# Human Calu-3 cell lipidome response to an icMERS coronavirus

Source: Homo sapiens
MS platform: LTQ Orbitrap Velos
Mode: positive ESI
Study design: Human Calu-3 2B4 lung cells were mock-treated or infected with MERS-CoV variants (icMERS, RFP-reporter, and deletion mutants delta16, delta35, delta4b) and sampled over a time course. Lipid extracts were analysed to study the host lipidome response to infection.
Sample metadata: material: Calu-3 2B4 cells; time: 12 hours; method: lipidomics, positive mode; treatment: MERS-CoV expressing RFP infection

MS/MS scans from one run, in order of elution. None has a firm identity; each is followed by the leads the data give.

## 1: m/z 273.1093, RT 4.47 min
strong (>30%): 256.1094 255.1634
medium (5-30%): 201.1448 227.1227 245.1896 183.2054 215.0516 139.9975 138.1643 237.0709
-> The ion is C14H18NaO4+. Another ion of the same compound would help confirm this.

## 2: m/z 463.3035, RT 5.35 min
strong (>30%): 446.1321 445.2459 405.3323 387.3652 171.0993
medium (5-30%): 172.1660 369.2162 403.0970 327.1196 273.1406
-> Tentative composition C27H43O6+. Much of the strong signal is not assigned to this ion.

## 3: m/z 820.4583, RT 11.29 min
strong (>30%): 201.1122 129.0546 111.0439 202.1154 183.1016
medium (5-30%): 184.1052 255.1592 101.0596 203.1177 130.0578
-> Tentative composition C40H68NO16+. What was isolated is the M+2 isotope of that ion. (p = 0.61)
